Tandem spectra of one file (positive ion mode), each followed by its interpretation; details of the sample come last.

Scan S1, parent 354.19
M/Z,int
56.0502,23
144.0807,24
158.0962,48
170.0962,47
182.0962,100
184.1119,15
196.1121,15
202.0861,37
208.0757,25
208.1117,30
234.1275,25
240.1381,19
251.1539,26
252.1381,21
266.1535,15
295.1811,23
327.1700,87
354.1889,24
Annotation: Tentative composition C21H25N2O3+. What was isolated is the M+1 isotope of that ion. Estimated probability 0.50. RT 2.9 min.

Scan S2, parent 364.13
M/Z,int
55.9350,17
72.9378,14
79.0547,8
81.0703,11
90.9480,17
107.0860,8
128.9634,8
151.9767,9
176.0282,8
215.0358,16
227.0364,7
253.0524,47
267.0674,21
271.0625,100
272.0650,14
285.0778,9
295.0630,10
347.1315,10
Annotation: Probably not a sample metabolite as such: iron adduct ion, FeC13H28N2O6+. Estimated probability 0.63. RT 4.6 min.

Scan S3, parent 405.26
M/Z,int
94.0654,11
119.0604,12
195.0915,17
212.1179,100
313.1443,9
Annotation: By mass alone: 119.0604 C7H7N2+, 94.0654 C6H8N+. No confident formula. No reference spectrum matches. RT 4.2 min.

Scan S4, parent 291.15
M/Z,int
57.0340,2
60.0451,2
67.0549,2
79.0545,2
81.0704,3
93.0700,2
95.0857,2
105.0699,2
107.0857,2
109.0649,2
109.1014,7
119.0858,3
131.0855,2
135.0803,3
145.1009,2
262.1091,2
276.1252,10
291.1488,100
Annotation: By mass alone: 145.1009 C11H13+, 131.0855 C10H11+, 119.0858 C9H11+, 109.1014 C8H13+, 109.0649 C7H9O+, 107.0857 C8H11+, 105.0699 C8H9+, 95.0857 C7H11+, 93.0700 C7H9+, 81.0704 C6H9+, 79.0545 C6H7+, 67.0549 C5H7+, 60.0451 C2H6NO+, 57.0340 C3H5O+. No confident formula. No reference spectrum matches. RT 4.4 min.

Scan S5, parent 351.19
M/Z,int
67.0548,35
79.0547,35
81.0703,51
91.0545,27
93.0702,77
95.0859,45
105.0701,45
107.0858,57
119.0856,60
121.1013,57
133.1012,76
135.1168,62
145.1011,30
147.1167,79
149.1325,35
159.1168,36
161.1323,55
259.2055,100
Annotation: By mass alone: 161.1323 C12H17+, 159.1168 C12H15+, 149.1325 C11H17+, 147.1167 C11H15+, 145.1011 C11H13+, 119.0856 C9H11+, 107.0858 C8H11+, 105.0701 C8H9+, 95.0859 C7H11+, 93.0702 C7H9+, 91.0545 C7H7+, 81.0703 C6H9+, 79.0547 C6H7+, 67.0548 C5H7+. Often a marker: 91.0545 (benzyl or tropylium); isomers are possible. No confident formula. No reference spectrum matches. RT 4.9 min.

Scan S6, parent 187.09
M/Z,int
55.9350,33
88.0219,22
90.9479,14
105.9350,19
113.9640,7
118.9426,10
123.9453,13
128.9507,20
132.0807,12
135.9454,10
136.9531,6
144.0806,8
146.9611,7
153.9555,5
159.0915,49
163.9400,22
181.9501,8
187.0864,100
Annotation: No confident formula. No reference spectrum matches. RT 2.9 min.

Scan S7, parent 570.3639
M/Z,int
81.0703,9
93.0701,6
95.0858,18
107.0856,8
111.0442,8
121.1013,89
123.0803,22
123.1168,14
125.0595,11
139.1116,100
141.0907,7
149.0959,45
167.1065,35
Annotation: By mass alone: 123.1168 C9H15+, 111.0442 C6H7O2+, 107.0856 C8H11+, 95.0858 C7H11+, 93.0701 C7H9+, 81.0703 C6H9+. No confident formula. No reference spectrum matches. RT 4.8 min.

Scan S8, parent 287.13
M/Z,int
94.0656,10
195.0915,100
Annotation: By mass alone: 94.0656 C6H8N+. No confident formula. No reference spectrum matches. RT 3.1 min.

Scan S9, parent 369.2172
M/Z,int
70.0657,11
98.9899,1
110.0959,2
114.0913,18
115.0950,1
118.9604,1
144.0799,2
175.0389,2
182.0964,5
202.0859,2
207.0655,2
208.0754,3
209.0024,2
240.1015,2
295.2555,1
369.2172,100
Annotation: By mass alone: 114.0913 C6H12NO+, 110.0959 C7H12N+, 70.0657 C4H8N+. Often a marker: 70.0657 (proline immonium); isomers are possible. No confident formula. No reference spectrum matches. RT 2.8 min.

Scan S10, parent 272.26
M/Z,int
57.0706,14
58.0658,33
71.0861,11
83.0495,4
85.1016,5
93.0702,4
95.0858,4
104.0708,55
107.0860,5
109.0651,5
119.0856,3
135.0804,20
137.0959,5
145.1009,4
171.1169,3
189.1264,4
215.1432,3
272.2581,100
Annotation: By mass alone: 104.0708 C4H10NO2+, 85.1016 C6H13+, 71.0861 C5H11+, 58.0658 C3H8N+, 57.0706 C4H9+. No confident formula. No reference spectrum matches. RT 4.5 min.

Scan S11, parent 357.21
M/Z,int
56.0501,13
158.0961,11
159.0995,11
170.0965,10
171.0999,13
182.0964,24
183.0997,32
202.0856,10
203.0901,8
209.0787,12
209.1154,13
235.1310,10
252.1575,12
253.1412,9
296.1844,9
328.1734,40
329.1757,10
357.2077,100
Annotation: By mass alone: 170.0965 C12H12N+, 158.0961 C11H12N+, 56.0501 C3H6N+. No confident formula. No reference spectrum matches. RT 2.8 min.

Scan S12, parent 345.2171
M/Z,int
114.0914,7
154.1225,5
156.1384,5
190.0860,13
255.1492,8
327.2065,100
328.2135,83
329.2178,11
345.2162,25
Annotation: By mass alone: 156.1384 C9H18NO+, 114.0914 C6H12NO+. No confident formula. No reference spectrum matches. RT 2.5 min.

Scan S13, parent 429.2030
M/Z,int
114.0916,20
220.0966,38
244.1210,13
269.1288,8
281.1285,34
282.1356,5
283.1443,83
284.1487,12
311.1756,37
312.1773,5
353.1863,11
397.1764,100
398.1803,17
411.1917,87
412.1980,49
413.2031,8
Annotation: By mass alone: 114.0916 C6H12NO+. No confident formula. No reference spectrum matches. RT 2.7 min.

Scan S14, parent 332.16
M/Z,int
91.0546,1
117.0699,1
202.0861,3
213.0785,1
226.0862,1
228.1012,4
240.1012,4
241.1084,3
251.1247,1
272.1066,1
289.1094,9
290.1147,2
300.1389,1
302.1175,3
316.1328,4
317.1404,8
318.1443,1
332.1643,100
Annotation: By mass alone: 117.0699 C9H9+, 91.0546 C7H7+. No confident formula. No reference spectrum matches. RT 4.6 min.

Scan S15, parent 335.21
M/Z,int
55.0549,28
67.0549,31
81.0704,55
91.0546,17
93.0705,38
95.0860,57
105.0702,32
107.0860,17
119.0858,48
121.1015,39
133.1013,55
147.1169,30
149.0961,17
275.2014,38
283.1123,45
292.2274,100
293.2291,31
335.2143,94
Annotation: By mass alone: 149.0961 C10H13O+, 147.1169 C11H15+, 119.0858 C9H11+, 107.0860 C8H11+, 105.0702 C8H9+, 95.0860 C7H11+, 93.0705 C7H9+, 91.0546 C7H7+, 81.0704 C6H9+, 67.0549 C5H7+, 55.0549 C4H7+. Often a marker: 91.0546 (benzyl or tropylium); isomers are possible. No confident formula. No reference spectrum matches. RT 4.7 min.

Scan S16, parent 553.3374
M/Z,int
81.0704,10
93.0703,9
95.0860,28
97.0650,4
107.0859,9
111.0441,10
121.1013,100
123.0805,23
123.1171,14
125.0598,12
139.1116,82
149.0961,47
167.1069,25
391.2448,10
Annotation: By mass alone: 149.0961 C10H13O+, 125.0598 C7H9O2+, 123.1171 C9H15+, 123.0805 C8H11O+, 111.0441 C6H7O2+, 107.0859 C8H11+, 95.0860 C7H11+, 93.0703 C7H9+, 81.0704 C6H9+. No confident formula. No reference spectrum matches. RT 4.8 min.

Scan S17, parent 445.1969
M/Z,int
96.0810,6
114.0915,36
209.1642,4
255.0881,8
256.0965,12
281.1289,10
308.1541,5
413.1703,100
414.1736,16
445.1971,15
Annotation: By mass alone: 114.0915 C6H12NO+, 96.0810 C6H10N+. No confident formula. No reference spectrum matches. RT 2.6 min.

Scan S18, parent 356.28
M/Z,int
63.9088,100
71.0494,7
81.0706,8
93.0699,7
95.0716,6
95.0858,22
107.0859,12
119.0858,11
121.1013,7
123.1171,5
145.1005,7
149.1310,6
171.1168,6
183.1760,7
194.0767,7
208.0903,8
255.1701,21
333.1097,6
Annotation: By mass alone: 123.1171 C9H15+, 119.0858 C9H11+, 107.0859 C8H11+, 95.0858 C7H11+, 93.0699 C7H9+, 81.0706 C6H9+, 71.0494 C4H7O+. No confident formula. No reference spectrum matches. RT 4.6 min.

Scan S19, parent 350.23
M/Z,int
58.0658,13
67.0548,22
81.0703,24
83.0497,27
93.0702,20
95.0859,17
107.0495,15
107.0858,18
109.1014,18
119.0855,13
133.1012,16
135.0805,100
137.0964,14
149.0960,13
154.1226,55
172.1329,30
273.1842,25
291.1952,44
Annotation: By mass alone: 149.0960 C10H13O+, 137.0964 C9H13O+, 135.0805 C9H11O+, 119.0855 C9H11+, 109.1014 C8H13+, 107.0858 C8H11+, 107.0495 C7H7O+, 95.0859 C7H11+, 93.0702 C7H9+, 83.0497 C5H7O+, 81.0703 C6H9+, 67.0548 C5H7+, 58.0658 C3H8N+. No confident formula. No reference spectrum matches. RT 3.4 min.

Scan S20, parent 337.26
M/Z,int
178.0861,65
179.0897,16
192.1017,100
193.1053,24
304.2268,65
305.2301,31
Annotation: No confident formula. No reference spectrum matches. RT 4.9 min.

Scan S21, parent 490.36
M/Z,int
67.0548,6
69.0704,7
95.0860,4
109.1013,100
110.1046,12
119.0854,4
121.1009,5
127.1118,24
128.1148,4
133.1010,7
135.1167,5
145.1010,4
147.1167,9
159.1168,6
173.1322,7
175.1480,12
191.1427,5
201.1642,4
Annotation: Ion formula C30H49O5+; adduct and structure open. What was isolated is the M+1 isotope of that ion. Estimated probability 0.92. RT 3.8 min.

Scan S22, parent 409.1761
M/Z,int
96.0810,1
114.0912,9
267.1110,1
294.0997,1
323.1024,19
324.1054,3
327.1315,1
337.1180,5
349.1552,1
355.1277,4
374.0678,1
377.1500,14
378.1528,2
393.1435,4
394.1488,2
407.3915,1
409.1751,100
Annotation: By mass alone: 114.0912 C6H12NO+. No confident formula. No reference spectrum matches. RT 2.8 min.

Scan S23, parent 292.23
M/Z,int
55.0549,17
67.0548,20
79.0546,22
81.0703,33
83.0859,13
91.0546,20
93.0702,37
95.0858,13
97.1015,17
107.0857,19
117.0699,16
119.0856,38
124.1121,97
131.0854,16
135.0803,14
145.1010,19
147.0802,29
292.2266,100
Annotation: By mass alone: 91.0546 C7H7+, 83.0859 C6H11+, 81.0703 C6H9+, 79.0546 C6H7+, 67.0548 C5H7+, 55.0549 C4H7+. Often a marker: 91.0546 (benzyl or tropylium); isomers are possible. No confident formula. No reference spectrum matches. RT 4.1 min.

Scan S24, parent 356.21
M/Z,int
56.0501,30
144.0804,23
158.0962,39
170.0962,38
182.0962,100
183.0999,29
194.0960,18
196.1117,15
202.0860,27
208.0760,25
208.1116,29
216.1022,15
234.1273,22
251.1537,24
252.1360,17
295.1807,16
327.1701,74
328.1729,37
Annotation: Probably not a sample metabolite as such: calcium adduct ion, CaC15H32N4O3+. Estimated probability 0.54. RT 2.8 min.

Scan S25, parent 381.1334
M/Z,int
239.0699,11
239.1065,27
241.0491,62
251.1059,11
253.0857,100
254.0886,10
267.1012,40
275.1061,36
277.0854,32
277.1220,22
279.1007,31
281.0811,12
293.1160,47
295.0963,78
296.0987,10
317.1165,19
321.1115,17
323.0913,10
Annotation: No confident formula. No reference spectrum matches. RT 4.4 min.

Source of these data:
Organism or sample type: Euphorbiaceae
Instrument: Q-Exactive Plus
Preparation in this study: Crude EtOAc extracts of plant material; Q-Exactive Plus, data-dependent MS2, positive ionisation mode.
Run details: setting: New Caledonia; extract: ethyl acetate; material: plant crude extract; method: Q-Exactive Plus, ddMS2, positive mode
Title: New Caledonian Euphorbiaceae part1
Tags: euphorbiaceae, new-caledonia
